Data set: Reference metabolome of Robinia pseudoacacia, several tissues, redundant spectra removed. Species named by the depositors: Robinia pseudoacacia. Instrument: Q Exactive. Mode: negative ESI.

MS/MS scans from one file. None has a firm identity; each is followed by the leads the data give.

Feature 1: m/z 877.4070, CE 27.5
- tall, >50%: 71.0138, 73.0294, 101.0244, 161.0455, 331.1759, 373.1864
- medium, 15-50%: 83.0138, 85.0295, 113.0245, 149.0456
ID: C41H65O20-; most likely C40H64O18 as [M+HCOO]-. No structure assigned. Confidence 0.71.

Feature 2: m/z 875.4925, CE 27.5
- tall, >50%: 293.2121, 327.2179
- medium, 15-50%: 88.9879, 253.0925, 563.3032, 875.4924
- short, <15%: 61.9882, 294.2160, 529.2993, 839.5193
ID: Tentative composition C45H76ClO14-. Confidence 0.68.

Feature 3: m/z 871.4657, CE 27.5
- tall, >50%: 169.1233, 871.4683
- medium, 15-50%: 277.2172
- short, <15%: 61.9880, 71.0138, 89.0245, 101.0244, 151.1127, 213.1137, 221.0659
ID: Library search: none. No confident formula. Fragments with one fitting formula: 151.1127 C10H15O-, 101.0244 C4H5O3-, 89.0245 C3H5O3-, 71.0138 C3H3O2-. Possible markers: 89.0245 (lactate).

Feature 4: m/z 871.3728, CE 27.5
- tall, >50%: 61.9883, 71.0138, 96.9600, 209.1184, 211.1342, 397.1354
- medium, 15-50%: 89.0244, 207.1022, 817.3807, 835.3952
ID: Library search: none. No confident formula. Fragments with one fitting formula: 89.0244 C3H5O3-, 71.0138 C3H3O2-. Possible markers: 89.0244 (lactate).

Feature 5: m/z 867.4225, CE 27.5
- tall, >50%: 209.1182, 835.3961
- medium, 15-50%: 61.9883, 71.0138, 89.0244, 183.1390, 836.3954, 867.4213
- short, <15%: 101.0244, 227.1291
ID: Tentative composition C40H67O20-. Confidence 0.81.

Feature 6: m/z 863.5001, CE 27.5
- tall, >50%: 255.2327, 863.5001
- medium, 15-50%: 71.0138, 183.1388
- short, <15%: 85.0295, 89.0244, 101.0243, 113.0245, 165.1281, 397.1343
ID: C43H75O17-; most likely C43H76O17 as [M-H]-. No structure assigned. Confidence 0.74.

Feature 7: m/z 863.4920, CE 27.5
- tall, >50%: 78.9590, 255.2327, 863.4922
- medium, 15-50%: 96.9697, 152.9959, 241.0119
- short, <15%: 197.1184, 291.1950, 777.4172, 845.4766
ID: Tentatively the lipid PI 34:3;O2 (C43H77O15P, [M-H]-). Confidence 0.79.

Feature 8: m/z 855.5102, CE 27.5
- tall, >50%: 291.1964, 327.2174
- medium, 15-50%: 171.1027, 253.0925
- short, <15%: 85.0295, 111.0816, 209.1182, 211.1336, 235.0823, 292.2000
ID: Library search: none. No confident formula. Fragments with one fitting formula: 171.1027 C9H15O3-, 111.0816 C7H11O-, 85.0295 C4H5O2-.

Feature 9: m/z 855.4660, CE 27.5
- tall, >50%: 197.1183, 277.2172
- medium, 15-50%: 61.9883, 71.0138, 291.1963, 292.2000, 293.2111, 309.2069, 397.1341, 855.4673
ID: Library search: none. No confident formula. Fragments with one fitting formula: 71.0138 C3H3O2-.

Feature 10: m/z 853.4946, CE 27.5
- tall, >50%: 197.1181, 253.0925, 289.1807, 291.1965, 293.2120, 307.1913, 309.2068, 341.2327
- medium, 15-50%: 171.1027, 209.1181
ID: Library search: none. No confident formula. Fragments with one fitting formula: 171.1027 C9H15O3-.

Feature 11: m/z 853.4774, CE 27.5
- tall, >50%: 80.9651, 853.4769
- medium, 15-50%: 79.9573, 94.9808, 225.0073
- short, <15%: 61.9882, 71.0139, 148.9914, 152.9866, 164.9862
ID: Tentative composition C45H73O13S-. Confidence 0.64.

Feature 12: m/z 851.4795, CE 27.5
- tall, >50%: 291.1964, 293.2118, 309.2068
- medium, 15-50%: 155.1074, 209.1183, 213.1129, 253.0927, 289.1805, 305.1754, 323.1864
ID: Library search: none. No confident formula.

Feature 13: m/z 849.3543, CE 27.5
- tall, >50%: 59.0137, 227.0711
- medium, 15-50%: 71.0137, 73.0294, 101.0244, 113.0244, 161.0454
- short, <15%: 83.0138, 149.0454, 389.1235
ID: Tentative composition C42H57O18-. Confidence 0.69.

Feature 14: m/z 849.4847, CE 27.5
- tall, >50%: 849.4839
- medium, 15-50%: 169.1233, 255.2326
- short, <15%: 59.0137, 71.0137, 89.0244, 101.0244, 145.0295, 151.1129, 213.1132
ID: C42H73O17-; most likely C42H74O17 as [M-H]-. No structure assigned. Confidence 0.83.

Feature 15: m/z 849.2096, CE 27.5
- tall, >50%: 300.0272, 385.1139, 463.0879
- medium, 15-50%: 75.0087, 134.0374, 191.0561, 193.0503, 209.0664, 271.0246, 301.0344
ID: Tentative composition C38H41O22-. Confidence 0.83.

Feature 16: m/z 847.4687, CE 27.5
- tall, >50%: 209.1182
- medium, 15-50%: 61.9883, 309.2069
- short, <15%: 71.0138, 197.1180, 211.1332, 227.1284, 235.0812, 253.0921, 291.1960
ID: Tentative composition C42H71O17-. Confidence 0.76.

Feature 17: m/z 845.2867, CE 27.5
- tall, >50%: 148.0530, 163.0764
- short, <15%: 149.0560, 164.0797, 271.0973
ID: Tentative composition C41H49O19-. Confidence 0.71.

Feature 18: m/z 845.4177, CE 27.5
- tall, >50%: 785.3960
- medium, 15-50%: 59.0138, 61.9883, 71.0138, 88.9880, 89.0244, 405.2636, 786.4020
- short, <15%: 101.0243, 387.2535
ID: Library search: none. No confident formula. Precursor loses C2H4O2 to 785.3960. Fragments with one fitting formula: 101.0243 C4H5O3-, 89.0244 C3H5O3-, 71.0138 C3H3O2-, 59.0138 C2H3O2-. Possible markers: 89.0244 (lactate).

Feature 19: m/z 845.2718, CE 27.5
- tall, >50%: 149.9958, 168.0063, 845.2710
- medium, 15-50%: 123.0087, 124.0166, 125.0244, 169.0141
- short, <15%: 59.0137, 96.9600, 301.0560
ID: C37H49O22-; most likely C37H50O22 as [M-H]-. No structure assigned. Confidence 0.83.

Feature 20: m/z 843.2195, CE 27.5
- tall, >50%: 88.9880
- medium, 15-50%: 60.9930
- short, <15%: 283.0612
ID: Tentative composition C36H43O23-. Confidence 0.61.

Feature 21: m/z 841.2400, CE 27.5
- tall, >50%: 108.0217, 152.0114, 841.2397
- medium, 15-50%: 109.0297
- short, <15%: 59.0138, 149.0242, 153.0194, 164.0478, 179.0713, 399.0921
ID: Tentative composition C37H45O22-. Confidence 0.59.

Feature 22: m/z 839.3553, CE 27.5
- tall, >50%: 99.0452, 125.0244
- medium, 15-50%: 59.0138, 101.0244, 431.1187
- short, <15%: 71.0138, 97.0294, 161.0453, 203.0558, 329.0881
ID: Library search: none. No confident formula. Fragments with one fitting formula: 125.0244 C6H5O3-, 101.0244 C4H5O3-, 99.0452 C5H7O2-, 97.0294 C5H5O2-, 59.0138 C2H3O2-.

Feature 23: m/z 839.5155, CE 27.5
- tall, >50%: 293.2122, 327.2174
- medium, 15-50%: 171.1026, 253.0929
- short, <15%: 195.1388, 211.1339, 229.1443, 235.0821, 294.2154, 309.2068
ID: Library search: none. No confident formula. Fragments with one fitting formula: 171.1026 C9H15O3-.

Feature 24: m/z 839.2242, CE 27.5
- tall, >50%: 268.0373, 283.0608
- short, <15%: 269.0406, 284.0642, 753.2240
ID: C37H43O22-; most likely C37H44O22 as [M-H]-. No structure assigned. Confidence 0.77.

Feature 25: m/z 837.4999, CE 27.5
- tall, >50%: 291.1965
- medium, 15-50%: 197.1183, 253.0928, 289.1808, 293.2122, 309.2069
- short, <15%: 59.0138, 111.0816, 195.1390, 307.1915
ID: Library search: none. No confident formula. Fragments with one fitting formula: 111.0816 C7H11O-, 59.0138 C2H3O2-.

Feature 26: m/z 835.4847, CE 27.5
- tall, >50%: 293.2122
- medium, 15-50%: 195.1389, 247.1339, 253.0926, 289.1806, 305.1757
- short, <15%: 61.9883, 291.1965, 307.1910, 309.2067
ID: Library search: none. No confident formula.

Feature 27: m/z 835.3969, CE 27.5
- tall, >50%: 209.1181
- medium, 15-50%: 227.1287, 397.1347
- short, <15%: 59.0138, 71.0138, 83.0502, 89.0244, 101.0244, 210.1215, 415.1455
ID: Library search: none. No confident formula. Fragments with one fitting formula: 101.0244 C4H5O3-, 89.0244 C3H5O3-, 71.0138 C3H3O2-, 59.0138 C2H3O2-.

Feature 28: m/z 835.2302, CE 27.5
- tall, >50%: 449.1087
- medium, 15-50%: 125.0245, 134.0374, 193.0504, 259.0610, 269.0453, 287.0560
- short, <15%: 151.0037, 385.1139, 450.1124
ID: Tentative composition C38H43O21-. Confidence 0.59.

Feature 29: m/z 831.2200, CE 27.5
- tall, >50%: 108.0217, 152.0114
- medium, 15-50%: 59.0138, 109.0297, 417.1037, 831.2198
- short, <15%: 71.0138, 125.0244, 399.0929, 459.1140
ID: Tentative composition C35H43O23-. Confidence 0.81.

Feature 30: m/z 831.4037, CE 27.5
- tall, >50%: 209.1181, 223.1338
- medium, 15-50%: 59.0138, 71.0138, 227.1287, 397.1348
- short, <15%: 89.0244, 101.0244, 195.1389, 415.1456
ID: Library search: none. No confident formula. Fragments with one fitting formula: 101.0244 C4H5O3-, 89.0244 C3H5O3-, 71.0138 C3H3O2-, 59.0138 C2H3O2-.

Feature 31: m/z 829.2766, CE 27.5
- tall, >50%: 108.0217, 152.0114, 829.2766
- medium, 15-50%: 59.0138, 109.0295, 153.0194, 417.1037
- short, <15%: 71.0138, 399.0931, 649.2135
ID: C37H49O21-; most likely C37H50O21 as [M-H]-. No structure assigned. Confidence 0.89.

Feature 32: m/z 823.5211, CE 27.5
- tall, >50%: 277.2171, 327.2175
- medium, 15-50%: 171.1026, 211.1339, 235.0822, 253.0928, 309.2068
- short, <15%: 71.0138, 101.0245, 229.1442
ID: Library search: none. No confident formula. Fragments with one fitting formula: 171.1026 C9H15O3-, 101.0245 C4H5O3-, 71.0138 C3H3O2-.

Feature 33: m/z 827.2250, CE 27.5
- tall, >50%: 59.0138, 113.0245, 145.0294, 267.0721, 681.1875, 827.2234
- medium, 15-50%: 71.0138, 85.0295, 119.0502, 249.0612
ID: C36H43O22-; most likely C36H44O22 as [M-H]-. No structure assigned. Confidence 0.86.

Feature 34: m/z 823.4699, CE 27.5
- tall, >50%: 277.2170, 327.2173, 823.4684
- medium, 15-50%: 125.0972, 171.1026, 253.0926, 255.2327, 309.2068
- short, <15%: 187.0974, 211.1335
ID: Tentative composition C40H71O17-. Confidence 0.56.
